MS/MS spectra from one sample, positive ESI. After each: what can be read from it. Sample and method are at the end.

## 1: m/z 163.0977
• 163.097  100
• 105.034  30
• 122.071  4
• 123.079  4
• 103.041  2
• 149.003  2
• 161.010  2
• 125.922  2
Tentative composition C8H11N4+. Retention 554 s.

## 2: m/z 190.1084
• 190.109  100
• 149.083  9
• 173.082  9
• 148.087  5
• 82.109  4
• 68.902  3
Tentative composition C9H12N5+. Retention 454 s.
Annotated peaks: m/z 190.109 C9H12N5+ (precursor); m/z 173.082 C9H9N4+ (NH3 lost); m/z 149.083 C7H9N4+ (C2H3N lost); m/z 148.087 C8H10N3+ (CH2N2 lost)
Ranked candidates for C9H11N5 [M+H]+: 2-(6-methyl-1H-benzimidazol-2-yl)guanidine, Cc1ccc2nc(N=C(N)N)[nH]c2c1 0.14; other 0.86

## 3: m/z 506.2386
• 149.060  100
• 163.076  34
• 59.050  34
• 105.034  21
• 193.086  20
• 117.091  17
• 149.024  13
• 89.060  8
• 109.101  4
Ion C26H36NO9+, likely [M+NH4]+ of C26H32O9; structure open. Retention 276 s.
Annotated peaks: m/z 193.086 C11H13O3+; m/z 163.076 C10H11O2+; m/z 149.060 C9H9O2+; m/z 149.024 C8H5O3+; m/z 117.091 C6H13O2+; m/z 109.101 C8H13+; m/z 105.034 C7H5O+; m/z 89.060 C4H9O2+; m/z 59.050 C3H7O+
Ranked candidates for C26H32O9 [M+NH4]+: CCOC(=O)OCC1OC(c2ccc(CC)c(Cc3ccc4c(c3)OCCO4)c2)C(O)C(O)C1O 0.44; other 0.56

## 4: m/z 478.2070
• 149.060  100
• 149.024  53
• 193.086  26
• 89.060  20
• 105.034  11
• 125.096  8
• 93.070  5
Candidate ion formulas, none certain: C24H32NO9+ (score 0.86, explains 89%). If right, neutral C24H28O9, [M+NH4]+. Under C24H32NO9+: fragment formulas: 193.086 C11H13O3+, 149.060 C9H9O2+, 149.024 C8H5O3+, 125.096 C8H13O+, 105.034 C7H5O+, 93.070 C7H9+, 89.060 C4H9O2+. Retention 252 s.

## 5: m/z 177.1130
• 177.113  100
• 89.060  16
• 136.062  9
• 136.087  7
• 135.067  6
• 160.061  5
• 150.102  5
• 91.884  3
Possibly a dimer of the ion at 89.060. Precursor loses HCN to 150.102, C3H6 to 135.067. Low-mass fragments fit 136.087 C7H10N3+, 135.067 C6H7N4+, 89.060 C4H9O2+. Retention 457 s.

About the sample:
Source: Homo sapiens
Instrument: Q Exactive
Study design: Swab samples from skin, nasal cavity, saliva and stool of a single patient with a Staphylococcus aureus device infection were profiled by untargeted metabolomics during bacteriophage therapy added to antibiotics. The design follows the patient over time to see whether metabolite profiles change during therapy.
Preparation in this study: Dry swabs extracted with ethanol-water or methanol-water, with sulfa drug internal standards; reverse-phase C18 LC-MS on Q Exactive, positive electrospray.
Treatment: bacteriophage therapy with antibiotics
Material: skin swab
Clinical group: Staphylococcus aureus device infection
Time: day 5
Extract: ethanol-water (1:1)
Method: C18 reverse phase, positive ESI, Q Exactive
Project: Bacteriophage
